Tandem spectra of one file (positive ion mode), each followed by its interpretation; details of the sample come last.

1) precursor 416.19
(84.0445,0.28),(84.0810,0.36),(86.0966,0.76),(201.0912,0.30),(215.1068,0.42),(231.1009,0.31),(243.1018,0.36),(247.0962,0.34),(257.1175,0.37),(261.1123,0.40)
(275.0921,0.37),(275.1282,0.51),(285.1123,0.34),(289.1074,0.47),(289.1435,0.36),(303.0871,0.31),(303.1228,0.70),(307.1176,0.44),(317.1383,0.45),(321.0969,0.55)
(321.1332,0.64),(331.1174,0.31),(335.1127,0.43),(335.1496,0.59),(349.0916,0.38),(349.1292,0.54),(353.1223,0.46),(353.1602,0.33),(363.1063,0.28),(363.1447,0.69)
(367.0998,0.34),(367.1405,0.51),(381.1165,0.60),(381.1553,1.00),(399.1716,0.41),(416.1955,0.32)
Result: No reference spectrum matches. No confident formula. Small ions: 86.0966 C5H12N+, 84.0810 C5H10N+, 84.0445 C4H6NO+. Eluted at 5.0 min.

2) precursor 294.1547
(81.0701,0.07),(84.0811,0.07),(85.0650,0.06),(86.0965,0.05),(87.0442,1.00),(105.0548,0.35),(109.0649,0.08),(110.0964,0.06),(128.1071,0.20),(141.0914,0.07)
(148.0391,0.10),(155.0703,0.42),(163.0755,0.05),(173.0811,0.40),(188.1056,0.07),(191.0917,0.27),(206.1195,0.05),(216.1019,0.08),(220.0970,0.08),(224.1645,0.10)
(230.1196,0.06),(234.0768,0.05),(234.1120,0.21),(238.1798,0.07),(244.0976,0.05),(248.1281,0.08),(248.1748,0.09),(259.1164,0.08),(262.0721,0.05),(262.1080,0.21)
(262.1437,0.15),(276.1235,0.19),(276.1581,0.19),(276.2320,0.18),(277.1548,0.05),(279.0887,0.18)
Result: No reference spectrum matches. No confident formula. Small ions: 141.0914 C8H13O2+, 128.1071 C7H14NO+, 110.0964 C7H12N+, 105.0548 C4H9O3+, 87.0442 C4H7O2+, 86.0965 C5H12N+, 85.0650 C5H9O+, 84.0811 C5H10N+, 81.0701 C6H9+. Eluted at 5.0 min.

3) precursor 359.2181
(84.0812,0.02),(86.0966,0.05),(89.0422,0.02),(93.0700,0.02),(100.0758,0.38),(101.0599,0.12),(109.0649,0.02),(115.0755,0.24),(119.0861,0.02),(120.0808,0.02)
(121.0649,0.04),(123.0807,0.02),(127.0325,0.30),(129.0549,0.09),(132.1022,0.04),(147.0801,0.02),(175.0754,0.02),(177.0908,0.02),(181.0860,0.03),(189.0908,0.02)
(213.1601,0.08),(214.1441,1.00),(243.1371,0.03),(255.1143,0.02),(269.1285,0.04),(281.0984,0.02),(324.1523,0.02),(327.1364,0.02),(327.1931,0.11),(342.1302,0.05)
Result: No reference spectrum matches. No confident formula. Small ions: 129.0549 C6H9O3+, 115.0755 C6H11O2+, 101.0599 C5H9O2+, 100.0758 C5H10NO+, 86.0966 C5H12N+. Eluted at 5.0 min.

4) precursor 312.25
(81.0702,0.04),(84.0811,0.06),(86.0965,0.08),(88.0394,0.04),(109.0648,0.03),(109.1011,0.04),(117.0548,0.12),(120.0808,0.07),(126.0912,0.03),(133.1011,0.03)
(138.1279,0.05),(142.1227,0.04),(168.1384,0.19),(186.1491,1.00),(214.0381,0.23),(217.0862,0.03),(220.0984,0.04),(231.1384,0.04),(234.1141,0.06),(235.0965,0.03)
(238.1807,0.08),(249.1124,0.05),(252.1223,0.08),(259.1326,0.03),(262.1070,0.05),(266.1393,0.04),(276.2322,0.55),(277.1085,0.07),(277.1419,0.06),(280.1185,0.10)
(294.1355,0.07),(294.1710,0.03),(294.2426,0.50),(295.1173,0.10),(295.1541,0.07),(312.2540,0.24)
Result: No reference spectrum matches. No confident formula. Small ions: 86.0965 C5H12N+, 84.0811 C5H10N+. Eluted at 5.0 min.

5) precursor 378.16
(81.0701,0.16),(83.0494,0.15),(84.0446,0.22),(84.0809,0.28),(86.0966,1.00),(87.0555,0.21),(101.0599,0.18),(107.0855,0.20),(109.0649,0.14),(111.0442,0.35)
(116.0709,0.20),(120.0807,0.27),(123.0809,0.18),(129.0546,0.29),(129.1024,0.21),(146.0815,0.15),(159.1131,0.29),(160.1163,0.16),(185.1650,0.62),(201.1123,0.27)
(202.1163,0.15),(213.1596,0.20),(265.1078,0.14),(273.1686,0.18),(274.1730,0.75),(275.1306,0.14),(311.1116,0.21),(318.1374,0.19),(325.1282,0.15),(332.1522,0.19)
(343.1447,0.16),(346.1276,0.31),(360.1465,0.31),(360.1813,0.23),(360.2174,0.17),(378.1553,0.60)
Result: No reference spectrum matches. No confident formula. Small ions: 159.1131 C7H15N2O2+, 146.0815 C6H12NO3+, 129.1024 C6H13N2O+, 129.0546 C6H9O3+, 123.0809 C8H11O+, 120.0807 C8H10N+, 116.0709 C5H10NO2+, 111.0442 C6H7O2+, 109.0649 C7H9O+, 107.0855 C8H11+, 101.0599 C5H9O2+, 87.0555 C3H7N2O+, 86.0966 C5H12N+, 84.0809 C5H10N+, 84.0446 C4H6NO+, 83.0494 C5H7O+, 81.0701 C6H9+. Eluted at 5.0 min.

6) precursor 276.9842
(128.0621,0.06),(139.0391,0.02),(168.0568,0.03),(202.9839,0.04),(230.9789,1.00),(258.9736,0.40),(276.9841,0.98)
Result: Reads as inorganic or metal-containing ion. Eluted at 5.0 min.

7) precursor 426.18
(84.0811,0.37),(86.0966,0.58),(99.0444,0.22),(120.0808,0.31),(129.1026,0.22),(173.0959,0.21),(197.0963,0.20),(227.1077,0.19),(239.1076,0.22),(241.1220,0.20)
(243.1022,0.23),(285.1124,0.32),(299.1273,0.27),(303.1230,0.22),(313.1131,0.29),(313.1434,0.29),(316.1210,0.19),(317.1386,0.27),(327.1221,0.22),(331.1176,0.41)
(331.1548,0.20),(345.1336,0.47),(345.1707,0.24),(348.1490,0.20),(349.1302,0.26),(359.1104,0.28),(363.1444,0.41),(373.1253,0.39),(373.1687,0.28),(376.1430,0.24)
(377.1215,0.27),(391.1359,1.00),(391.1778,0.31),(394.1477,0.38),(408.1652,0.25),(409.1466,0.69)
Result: Reads as metal adduct ion. Eluted at 5.1 min.

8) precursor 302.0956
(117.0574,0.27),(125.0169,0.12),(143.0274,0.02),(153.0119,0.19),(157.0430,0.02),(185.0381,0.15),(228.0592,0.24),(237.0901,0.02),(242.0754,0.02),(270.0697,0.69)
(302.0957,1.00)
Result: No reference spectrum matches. No confident formula. Eluted at 5.1 min.

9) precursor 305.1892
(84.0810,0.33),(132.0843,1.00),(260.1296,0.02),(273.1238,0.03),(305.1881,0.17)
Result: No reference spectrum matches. No confident formula. Small ions: 84.0810 C5H10N+. Eluted at 5.1 min.

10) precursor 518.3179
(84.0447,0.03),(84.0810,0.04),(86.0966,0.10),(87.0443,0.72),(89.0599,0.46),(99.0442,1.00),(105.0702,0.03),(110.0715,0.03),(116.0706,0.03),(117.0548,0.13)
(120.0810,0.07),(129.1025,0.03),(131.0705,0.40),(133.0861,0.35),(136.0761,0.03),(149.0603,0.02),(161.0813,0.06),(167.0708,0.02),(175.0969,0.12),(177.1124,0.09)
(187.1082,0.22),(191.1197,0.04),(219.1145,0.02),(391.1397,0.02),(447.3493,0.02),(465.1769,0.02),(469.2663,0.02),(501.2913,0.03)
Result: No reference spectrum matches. No confident formula. Small ions: 133.0861 C6H13O3+, 131.0705 C6H11O3+, 120.0810 C8H10N+, 117.0548 C5H9O3+, 99.0442 C5H7O2+, 89.0599 C4H9O2+, 87.0443 C4H7O2+, 86.0966 C5H12N+. Eluted at 5.1 min.

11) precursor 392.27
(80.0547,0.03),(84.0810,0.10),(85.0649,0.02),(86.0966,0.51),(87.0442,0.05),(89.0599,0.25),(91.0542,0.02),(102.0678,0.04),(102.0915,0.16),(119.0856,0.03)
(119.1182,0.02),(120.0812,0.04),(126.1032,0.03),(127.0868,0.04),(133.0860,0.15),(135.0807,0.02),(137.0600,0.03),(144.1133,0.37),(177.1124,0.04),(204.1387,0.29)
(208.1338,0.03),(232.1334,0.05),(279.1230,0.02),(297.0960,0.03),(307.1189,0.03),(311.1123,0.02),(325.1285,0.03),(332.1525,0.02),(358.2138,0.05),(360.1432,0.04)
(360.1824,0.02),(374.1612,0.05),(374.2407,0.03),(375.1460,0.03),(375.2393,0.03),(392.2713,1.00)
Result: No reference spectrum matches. No confident formula. Small ions: 144.1133 C6H14N3O+, 133.0860 C6H13O3+, 127.0868 C6H11N2O+, 120.0812 C8H10N+, 119.0856 C9H11+, 102.0915 C5H12NO+, 89.0599 C4H9O2+, 87.0442 C4H7O2+, 86.0966 C5H12N+, 84.0810 C5H10N+. Eluted at 5.1 min.

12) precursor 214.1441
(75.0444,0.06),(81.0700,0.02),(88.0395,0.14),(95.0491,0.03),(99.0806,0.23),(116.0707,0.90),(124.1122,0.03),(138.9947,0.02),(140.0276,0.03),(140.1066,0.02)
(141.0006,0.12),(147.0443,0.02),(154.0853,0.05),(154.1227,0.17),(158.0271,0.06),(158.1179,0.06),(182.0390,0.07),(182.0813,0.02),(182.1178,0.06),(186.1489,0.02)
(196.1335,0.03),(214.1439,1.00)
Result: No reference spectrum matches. No confident formula. Small ions: 158.1179 C8H16NO2+, 154.1227 C9H16NO+, 116.0707 C5H10NO2+, 99.0806 C6H11O+, 88.0395 C3H6NO2+, 75.0444 C3H7O2+. Eluted at 5.1 min.

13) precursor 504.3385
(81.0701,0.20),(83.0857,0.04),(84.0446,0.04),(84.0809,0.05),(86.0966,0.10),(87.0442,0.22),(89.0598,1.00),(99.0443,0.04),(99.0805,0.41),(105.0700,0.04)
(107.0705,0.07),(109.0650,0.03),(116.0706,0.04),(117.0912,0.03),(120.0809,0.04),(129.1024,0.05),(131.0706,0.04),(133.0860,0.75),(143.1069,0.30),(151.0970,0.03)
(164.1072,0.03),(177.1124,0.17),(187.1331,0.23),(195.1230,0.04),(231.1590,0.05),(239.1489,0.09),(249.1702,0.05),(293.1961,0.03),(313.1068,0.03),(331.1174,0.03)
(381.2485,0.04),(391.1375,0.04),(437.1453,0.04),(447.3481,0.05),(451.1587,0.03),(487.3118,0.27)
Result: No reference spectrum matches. No confident formula. Small ions: 143.1069 C8H15O2+, 133.0860 C6H13O3+, 107.0705 C4H11O3+, 99.0805 C6H11O+, 89.0598 C4H9O2+, 87.0442 C4H7O2+, 86.0966 C5H12N+, 84.0809 C5H10N+, 81.0701 C6H9+. Eluted at 5.1 min.

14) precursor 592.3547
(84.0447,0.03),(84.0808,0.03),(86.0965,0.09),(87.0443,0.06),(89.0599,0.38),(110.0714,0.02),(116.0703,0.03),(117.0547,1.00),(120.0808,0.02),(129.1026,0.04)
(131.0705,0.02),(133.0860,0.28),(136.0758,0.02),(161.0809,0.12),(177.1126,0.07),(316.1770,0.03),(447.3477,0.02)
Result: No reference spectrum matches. No confident formula. Small ions: 133.0860 C6H13O3+, 117.0547 C5H9O3+, 89.0599 C4H9O2+, 87.0443 C4H7O2+, 86.0965 C5H12N+. Eluted at 5.1 min.

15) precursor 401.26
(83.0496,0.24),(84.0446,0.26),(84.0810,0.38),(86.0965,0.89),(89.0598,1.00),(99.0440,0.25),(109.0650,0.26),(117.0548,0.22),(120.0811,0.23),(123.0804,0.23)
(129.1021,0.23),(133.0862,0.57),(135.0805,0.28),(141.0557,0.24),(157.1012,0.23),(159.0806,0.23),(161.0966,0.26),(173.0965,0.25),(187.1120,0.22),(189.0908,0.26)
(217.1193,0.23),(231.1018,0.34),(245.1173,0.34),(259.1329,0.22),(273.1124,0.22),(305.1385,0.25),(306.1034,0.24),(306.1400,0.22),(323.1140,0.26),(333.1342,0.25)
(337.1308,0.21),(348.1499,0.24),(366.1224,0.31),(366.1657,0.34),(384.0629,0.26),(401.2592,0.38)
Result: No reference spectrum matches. No confident formula. Small ions: 157.1012 C12H13+, 135.0805 C9H11O+, 133.0862 C6H13O3+, 123.0804 C8H11O+, 120.0811 C8H10N+, 117.0548 C5H9O3+, 109.0650 C7H9O+, 99.0440 C5H7O2+, 89.0598 C4H9O2+, 86.0965 C5H12N+, 84.0810 C5H10N+, 84.0446 C4H6NO+, 83.0496 C5H7O+. Eluted at 5.1 min.

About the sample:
Source given for the study: environmental samples
MS platform: Q Exactive
This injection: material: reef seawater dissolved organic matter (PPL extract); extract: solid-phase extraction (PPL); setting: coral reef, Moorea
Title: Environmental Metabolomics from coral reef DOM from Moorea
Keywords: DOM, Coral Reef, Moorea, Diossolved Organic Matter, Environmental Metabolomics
